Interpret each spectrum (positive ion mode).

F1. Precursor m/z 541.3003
strong (>30%): 116.070 [C5H10NO2+] 138.090 [C8H12NO+] 251.176 [C14H23N2O2+] 263.135 [C9H19N4O5+] 279.167 541.300 [C29H41N4O6+ precursor]
medium (5-30%): 95.086 [C7H11+] 122.060 [C7H8NO+] 133.097 [C5H13N2O2+] 252.183 [C14H24N2O2+•] 271.107 [C15H15N2O3+] 280.173 343.145 376.186 [C19H26N3O5+] 413.158 [C21H23N3O6+•] 427.245 [C26H35O5+] 441.312 [C27H41N2O3+] 539.244
What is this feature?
Best ion formula, uncertain: C29H41N4O6+. A better scan would help confirm this. Confidence 0.73. Retention time: 5.1 min.

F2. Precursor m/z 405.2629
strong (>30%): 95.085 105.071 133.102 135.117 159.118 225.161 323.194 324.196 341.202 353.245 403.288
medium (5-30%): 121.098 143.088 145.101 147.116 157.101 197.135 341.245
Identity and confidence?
Best ion formula, uncertain: C24H37O5+. Some main peaks are unassigned, so the spectrum may be mixed. Retention time: 5.2 min.

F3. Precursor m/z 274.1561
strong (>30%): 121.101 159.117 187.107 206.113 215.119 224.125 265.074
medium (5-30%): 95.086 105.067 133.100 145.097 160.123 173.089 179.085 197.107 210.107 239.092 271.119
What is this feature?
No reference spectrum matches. No formula scored well. By mass alone: 159.117 C12H15+, 121.101 C9H13+, 95.086 C7H11+. Retention time: 5.0 min.

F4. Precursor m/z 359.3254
strong (>30%): 324.288 [C20H38NO2+] 341.315 [C20H41N2O2+]
medium (5-30%): 81.070 [C6H9+] 93.068 95.086 [C7H11+] 105.069 [C8H9+] 109.103 119.085 [C9H11+] 151.146 163.078 173.129 [C8H17N2O2+] 207.112 306.277 [C20H36NO+] 325.291 342.313 359.323 [C20H43N2O3+ precursor]
weak (<5%): 130.105 217.155 [C10H21N2O3+]
What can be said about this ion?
Best ion formula, uncertain: C20H43N2O3+. Confidence 0.64. Retention time: 5.0 min.

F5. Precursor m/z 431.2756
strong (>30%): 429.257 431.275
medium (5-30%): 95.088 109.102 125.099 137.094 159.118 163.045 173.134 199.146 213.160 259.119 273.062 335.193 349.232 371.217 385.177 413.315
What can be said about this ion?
Best ion formula, uncertain: C24H40NaO5+. Retention time: 5.2 min.

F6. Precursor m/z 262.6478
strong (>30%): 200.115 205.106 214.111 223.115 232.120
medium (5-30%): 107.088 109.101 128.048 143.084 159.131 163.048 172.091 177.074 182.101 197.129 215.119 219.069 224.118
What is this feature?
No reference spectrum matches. No formula scored well. Retention time: 4.9 min.

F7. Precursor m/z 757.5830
strong (>30%): 361.284 [C22H37N2O2+] 379.294 [C22H39N2O3+]
medium (5-30%): 245.188 273.184 [C18H25O2+] 290.210 [C18H28NO2+] 344.257 [C22H34NO2+] 345.264 353.225 [C27H29+] 362.288 379.243 [C29H31+] 380.297 381.259 [C29H33+] 401.275 [C19H37N4O5+]
weak (<5%): 175.074 348.207 355.259 363.290 365.314
Annotation?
Best ion formula, uncertain: C44H77N4O6+. Confidence 0.58. Retention time: 4.9 min.

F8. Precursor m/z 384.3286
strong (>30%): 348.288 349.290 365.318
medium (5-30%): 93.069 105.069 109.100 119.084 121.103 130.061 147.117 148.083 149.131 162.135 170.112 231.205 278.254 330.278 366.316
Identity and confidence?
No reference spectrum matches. No formula scored well. By mass alone: 147.117 C11H15+, 109.100 C8H13+, 105.069 C8H9+. Retention time: 5.0 min.

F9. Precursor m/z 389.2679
strong (>30%): 107.086 [C8H11+] 133.100 [C10H13+] 145.101 [C11H13+] 147.116 [C11H15+] 159.116 [C12H15+] 161.132 [C12H17+] 173.131 [C13H17+] 175.111 [C12H15O+] 185.132 [C14H17+] 189.126 [C13H17O+] 197.131 [C15H17+] 199.147 [C15H19+] 207.137 [C13H19O2+] 213.163 [C16H21+] 353.246 [C24H33O2+] 355.262 371.255 [C24H35O3+] 389.267 [C24H37O4+ precursor]
Identity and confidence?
Composition C24H37O4+; not identified further. Confidence 1.00. Retention time: 5.2 min.

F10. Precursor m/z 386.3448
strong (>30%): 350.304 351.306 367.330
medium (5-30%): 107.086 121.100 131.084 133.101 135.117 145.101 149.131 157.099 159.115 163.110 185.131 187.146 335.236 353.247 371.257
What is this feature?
Best ion formula, uncertain: C22H45N2O3+. What was isolated is the M+1 isotope of that ion. Confidence 0.53. Retention time: 5.2 min.

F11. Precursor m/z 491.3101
strong (>30%): 109.062 126.089 128.071 [C6H10NO2+] 128.108 173.134 183.183 192.143 234.147 [C14H20NO2+] 255.170 [C13H23N2O3+] 259.127 [C11H19N2O5+] 327.191 [C16H27N2O5+] 360.210 404.229 [C22H32N2O5+•] 405.230 [C26H31NO3+•] 410.270 [C26H36NO3+] 473.299 [C27H41N2O5+] 489.312 491.314
What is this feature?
Best ion formula, uncertain: C27H43N2O6+. A better scan would help confirm this. Confidence 0.80. Retention time: 5.0 min.

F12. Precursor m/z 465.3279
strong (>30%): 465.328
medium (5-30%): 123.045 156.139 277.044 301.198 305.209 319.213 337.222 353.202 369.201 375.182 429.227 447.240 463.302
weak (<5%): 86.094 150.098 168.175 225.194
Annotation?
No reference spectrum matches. No formula scored well. By mass alone: 168.175 C11H22N+. Retention time: 5.1 min.

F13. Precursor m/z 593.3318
strong (>30%): 343.164 [C19H23N2O4+] 344.171 [C19H24N2O4+•] 593.334 [C33H45N4O6+ precursor]
medium (5-30%): 345.175 346.179 466.237 [C31H32NO3+] 468.247 [C26H34N3O5+] 469.255 [C28H37O6+] 591.315
weak (<5%): 142.938 147.047 211.139 285.160 287.161 [C13H23N2O5+] 299.139 470.255 497.166 521.332
Annotation?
C33H45N4O6+; most likely C33H44N4O6 as [M+H]+. No structure assigned. Class: Tetrapyrroles and derivatives. Confidence 0.85. Retention time: 4.8 min.
Chance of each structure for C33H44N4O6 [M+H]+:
CCC1=C(C)C(=O)NC1CC1=NC(=Cc2[nH]c(CC3NC(=O)C(CC)C3C)c(C)c2CCC(=O)O)C(CCC(=O)O)=C1C (in silico): 0.12
CCC=C(C)C(Cc1[nH]c(C=C2N=C(CC3NC(=O)C(C)=C3CC)C(C)=C2CCC(=O)O)c(CCC(=O)O)c1C)NC=O: 0.04
other: 0.84

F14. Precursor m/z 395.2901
strong (>30%): 147.080 [C10H11O+] 151.077 161.095 [C11H13O+] 163.075 [C10H11O2+] 171.116 [C13H15+] 175.075 [C11H11O2+] 175.112 [C12H15O+] 245.189 [C17H25O+] 255.174 272.128 273.182 [C13H25N2O4+] 330.241 [C21H32NO2+] 359.268 [C22H35N2O2+] 360.256 377.278 [C22H37N2O3+]
medium (5-30%): 131.085 [C10H11+] 185.095 [C13H13O+] 203.106 [C13H15O2+]
Best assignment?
Best ion formula, uncertain: C22H39N2O4+. The call may need more than this one scan. Confidence 0.62. Retention time: 4.8 min.

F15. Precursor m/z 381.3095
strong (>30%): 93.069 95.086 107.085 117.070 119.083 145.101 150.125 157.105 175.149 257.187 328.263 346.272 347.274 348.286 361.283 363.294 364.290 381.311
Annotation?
Best ion formula, uncertain: C22H41N2O3+. A better scan would help confirm this. Retention time: 5.1 min.

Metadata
Organism: Mus musculus
Acquired on: maXis
Run details: treatment stage: Pre-treatment; method: C18 reverse phase, positive ESI LC-MS/MS; time: d1 before treatment; material: feces; treatment: 2FL in drinking water
